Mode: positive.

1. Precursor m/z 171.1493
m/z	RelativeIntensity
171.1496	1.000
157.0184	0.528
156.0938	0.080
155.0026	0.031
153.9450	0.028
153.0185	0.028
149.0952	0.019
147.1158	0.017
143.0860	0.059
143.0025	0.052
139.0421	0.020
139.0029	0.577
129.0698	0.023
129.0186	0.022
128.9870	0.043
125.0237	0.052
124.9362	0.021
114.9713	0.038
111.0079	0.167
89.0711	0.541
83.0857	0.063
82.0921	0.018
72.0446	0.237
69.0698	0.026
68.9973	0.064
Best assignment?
Tentative composition C9H19N2O+. RT = 19.6 min

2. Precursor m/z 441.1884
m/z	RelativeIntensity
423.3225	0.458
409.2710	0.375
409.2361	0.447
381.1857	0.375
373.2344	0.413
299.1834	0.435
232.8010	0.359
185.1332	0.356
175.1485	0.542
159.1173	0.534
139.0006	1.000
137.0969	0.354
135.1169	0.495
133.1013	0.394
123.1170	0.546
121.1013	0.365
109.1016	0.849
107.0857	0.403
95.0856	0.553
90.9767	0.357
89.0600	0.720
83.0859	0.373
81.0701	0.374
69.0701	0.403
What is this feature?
Tentative composition C23H30NaO7+. Confidence 0.61. RT = 19.6 min.
Peak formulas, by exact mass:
  69.0701: C5H9+
  81.0701: C6H9+
  83.0859: C6H11+
  89.0600: C4H9O2+
  95.0856: C7H11+
  107.0857: C8H11+
  109.1016: C8H13+
  121.1013: C9H13+
  123.1170: C9H15+
  133.1013: C10H13+
  135.1169: C10H15+
  137.0969: C9H13O+
  139.0006: C4H4NaO4+
  159.1173: C12H15+
  175.1485: C13H19+
  185.1332: C14H17+

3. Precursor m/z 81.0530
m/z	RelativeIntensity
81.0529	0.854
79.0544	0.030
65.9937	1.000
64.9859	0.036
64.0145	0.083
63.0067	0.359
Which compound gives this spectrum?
Tentative composition C5H6N+. What was isolated is the M+1 isotope of that ion. RT = 19.7 min

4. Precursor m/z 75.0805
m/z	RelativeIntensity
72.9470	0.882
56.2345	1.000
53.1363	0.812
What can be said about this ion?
Tentative composition C4H11O+. A better scan would help confirm this. RT = 19.7 min

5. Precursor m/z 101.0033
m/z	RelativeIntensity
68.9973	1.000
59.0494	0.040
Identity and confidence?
The ion is C2H6NaOS+. Another ion of the same compound would help confirm this. Some main peaks are unassigned, so the spectrum may be mixed. RT = 19.7 min

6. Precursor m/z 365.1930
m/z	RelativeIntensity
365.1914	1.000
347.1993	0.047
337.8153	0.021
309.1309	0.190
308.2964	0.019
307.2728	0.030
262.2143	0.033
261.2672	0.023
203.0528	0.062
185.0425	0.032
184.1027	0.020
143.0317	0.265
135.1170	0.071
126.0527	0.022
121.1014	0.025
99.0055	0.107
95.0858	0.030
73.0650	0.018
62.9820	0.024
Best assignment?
Losses from the precursor: C4H8 to 309.1309. By mass alone: 135.1170 C10H15+, 121.1014 C9H13+, 95.0858 C7H11+, 73.0650 C4H9O+. No confident formula. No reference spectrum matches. RT = 19.7 min

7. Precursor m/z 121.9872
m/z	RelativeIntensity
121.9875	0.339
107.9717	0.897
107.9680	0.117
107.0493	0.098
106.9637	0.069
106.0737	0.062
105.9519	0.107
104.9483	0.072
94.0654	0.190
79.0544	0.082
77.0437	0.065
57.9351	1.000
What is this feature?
Likely inorganic or metal-containing ion. Confidence 0.80. RT = 19.7 min

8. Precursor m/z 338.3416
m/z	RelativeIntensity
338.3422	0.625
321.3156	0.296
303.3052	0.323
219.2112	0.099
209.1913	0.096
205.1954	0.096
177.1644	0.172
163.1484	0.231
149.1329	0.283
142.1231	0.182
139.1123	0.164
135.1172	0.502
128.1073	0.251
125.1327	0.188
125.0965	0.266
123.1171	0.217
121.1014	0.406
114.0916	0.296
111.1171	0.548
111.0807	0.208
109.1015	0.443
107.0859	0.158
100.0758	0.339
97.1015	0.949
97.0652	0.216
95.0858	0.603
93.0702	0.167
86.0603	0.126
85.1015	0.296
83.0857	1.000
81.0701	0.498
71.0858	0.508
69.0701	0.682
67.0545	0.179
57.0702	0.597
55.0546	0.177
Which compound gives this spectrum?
Likely formula C22H43NO ([M+H]+, ion C22H44NO+). Likely class: Fatty Acyls. Confidence 0.95. RT = 19.7 min.
Peak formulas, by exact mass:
  55.0546: C4H7+
  57.0702: C4H9+
  67.0545: C5H7+
  69.0701: C5H9+
  71.0858: C5H11+
  81.0701: C6H9+
  83.0857: C6H11+
  85.1015: C6H13+
  86.0603: C4H8NO+
  93.0702: C7H9+
  95.0858: C7H11+
  97.0652: C6H9O+
  97.1015: C7H13+
  100.0758: C5H10NO+
  107.0859: C8H11+
  109.1015: C8H13+
  111.0807: C7H11O+
  111.1171: C8H15+
  114.0916: C6H12NO+
  121.1014: C9H13+
  123.1171: C9H15+
  125.0965: C8H13O+
  125.1327: C9H17+
  128.1073: C7H14NO+
  135.1172: C10H15+
  139.1123: C9H15O+ loss of C13H29N
  142.1231: C8H16NO+ loss of C14H28
  149.1329: C11H17+ loss of C11H27NO
  163.1484: C12H19+ loss of C10H25NO
  177.1644: C13H21+ loss of C9H23NO
  209.1913: C14H25O+ loss of C8H19N
  303.3052: C22H39+ loss of H2O + NH3
  321.3156: C22H41O+ loss of NH3
  338.3422: C22H44NO+ precursor

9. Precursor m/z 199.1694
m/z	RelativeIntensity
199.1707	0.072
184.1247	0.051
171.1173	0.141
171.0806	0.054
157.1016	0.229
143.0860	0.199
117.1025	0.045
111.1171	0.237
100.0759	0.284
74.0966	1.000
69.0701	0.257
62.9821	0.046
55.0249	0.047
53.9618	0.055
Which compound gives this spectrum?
The ion is C12H23O2+. A better scan would help confirm this. RT = 19.7 min

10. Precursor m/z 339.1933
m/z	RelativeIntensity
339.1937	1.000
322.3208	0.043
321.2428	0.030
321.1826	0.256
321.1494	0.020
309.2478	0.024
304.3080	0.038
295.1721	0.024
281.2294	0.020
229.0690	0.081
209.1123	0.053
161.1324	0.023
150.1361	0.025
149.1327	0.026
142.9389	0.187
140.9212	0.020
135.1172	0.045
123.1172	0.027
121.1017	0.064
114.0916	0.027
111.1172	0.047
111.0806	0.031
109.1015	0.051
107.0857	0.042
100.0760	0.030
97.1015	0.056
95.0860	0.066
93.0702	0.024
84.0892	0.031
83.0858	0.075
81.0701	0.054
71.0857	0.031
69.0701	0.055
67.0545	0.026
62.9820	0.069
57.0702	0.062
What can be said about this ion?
Likely formula C20H28O3 ([M+Na]+, ion C20H28NaO3+). Confidence 0.73. RT = 19.7 min.
Ranked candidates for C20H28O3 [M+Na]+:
  CC(C)(O)c1ccc2c(c1)CCC1C(C)(C(=O)O)CCCC21C, p=0.17
  Pisiferic acid, CC(C)c1cc2c(cc1O)C1(C(=O)O)CCCC(C)(C)C1CC2, p=0.12
  other, p=0.71
Peak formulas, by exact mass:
  57.0702: C4H9+
  67.0545: C5H7+
  69.0701: C5H9+
  71.0857: C5H11+
  81.0701: C6H9+
  83.0858: C6H11+
  93.0702: C7H9+
  95.0860: C7H11+
  97.1015: C7H13+
  107.0857: C8H11+
  109.1015: C8H13+
  111.0806: C7H11O+
  111.1172: C8H15+
  121.1017: C9H13+
  123.1172: C9H15+
  135.1172: C10H15+
  149.1327: C11H17+ loss of C9H11NaO3
  161.1324: C12H17+ loss of C8H11NaO3
  321.1826: C20H26NaO2+ loss of H2O
  339.1937: C20H28NaO3+ precursor

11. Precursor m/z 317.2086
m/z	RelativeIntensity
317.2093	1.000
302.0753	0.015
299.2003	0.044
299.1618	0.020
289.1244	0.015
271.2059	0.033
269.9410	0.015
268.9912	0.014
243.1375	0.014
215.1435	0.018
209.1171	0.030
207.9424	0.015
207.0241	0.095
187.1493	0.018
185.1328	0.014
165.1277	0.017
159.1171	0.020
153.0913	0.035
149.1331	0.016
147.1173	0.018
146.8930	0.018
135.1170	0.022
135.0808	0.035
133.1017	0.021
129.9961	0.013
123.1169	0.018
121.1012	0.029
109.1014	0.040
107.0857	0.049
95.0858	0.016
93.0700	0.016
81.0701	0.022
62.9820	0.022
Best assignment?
Likely formula C18H30O3 ([M+Na]+, ion C18H30NaO3+). A better scan would help confirm this. Confidence 0.73. RT = 19.8 min.
Peak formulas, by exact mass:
  81.0701: C6H9+
  93.0700: C7H9+
  95.0858: C7H11+
  107.0857: C8H11+
  109.1014: C8H13+
  121.1012: C9H13+ loss of C9H17NaO3
  123.1169: C9H15+ loss of C9H15NaO3
  133.1017: C10H13+ loss of C8H17NaO3
  135.0808: C9H11O+ loss of C9H19NaO2
  135.1170: C10H15+ loss of C8H15NaO3
  147.1173: C11H15+ loss of C7H15NaO3
  149.1331: C11H17+ loss of C7H13NaO3
  153.0913: C9H13O2+ loss of C9H17NaO
  159.1171: C12H15+ loss of C6H15NaO3
  165.1277: C11H17O+ loss of C7H13NaO2
  187.1493: C14H19+ loss of C4H11NaO3
  209.1171: C12H17O3+ loss of C6H13Na
  215.1435: C15H19O+ loss of C3H11NaO2
  317.2093: C18H30NaO3+ precursor

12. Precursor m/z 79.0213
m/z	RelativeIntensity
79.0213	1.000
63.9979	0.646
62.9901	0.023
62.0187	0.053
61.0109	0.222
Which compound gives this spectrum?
Best structure, with high confidence: Dimethyl sulfoxide, C[S+](C)[O-] (C2H6OS, [M+H]+). Confidence 0.90. RT = 19.8 min.
Ranked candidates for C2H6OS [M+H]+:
  Dimethyl sulfoxide, C[S+](C)[O-], p=0.90
  other, p=0.10
Peak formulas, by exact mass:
  61.0109: C2H5S+ loss of H2O
  79.0213: C2H7OS+ precursor

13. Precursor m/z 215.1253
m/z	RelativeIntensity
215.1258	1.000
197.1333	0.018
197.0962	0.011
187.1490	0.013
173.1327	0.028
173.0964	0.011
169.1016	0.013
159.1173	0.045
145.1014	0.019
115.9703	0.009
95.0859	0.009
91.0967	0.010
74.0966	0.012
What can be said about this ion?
By mass alone: 74.0966 C4H12N+. No confident formula. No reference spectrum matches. RT = 19.8 min

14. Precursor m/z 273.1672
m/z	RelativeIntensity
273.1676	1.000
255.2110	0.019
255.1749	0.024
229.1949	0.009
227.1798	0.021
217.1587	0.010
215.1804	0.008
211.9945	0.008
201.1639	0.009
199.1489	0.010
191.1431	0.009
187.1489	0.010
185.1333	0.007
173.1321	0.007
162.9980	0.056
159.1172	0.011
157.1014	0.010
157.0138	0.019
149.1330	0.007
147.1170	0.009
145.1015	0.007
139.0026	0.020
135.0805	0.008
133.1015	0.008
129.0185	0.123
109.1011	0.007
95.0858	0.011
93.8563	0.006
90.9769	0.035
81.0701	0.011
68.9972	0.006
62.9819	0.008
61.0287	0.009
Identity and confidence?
By mass alone: 159.1172 C12H15+, 157.1014 C12H13+, 149.1330 C11H17+, 147.1170 C11H15+, 145.1015 C11H13+, 133.1015 C10H13+, 109.1011 C8H13+, 95.0858 C7H11+, 81.0701 C6H9+, 61.0287 C2H5O2+. No confident formula. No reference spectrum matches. RT = 19.8 min

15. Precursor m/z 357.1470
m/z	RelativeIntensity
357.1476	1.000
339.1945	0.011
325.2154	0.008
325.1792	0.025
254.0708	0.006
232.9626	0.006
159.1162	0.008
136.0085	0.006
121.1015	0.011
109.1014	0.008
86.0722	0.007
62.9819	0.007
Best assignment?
By mass alone: 121.1015 C9H13+, 109.1014 C8H13+. No confident formula. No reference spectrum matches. RT = 19.8 min

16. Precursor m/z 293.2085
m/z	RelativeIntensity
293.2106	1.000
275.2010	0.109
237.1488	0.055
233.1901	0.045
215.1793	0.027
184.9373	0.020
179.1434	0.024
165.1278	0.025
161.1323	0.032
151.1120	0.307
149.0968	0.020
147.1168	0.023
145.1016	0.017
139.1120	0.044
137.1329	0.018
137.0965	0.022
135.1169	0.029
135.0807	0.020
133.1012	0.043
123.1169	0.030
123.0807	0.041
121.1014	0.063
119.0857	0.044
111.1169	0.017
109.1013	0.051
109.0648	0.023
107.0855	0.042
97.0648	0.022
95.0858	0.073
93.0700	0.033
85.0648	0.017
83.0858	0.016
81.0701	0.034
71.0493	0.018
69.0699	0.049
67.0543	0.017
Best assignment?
By mass alone: 139.1120 C9H15O+, 137.1329 C10H17+, 123.1169 C9H15+, 111.1169 C8H15+, 109.1013 C8H13+, 97.0648 C6H9O+, 95.0858 C7H11+, 93.0700 C7H9+, 85.0648 C5H9O+, 83.0858 C6H11+, 81.0701 C6H9+, 71.0493 C4H7O+, 69.0699 C5H9+, 67.0543 C5H7+. No confident formula. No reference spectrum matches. RT = 19.8 min

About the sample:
MS platform: Q Exactive HF
Preparation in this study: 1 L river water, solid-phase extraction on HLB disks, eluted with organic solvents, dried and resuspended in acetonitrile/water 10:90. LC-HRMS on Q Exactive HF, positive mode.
Method: LC-HRMS Q Exactive HF, positive mode
Setting: river, Luxembourg monitoring
Material: river surface water
Extract: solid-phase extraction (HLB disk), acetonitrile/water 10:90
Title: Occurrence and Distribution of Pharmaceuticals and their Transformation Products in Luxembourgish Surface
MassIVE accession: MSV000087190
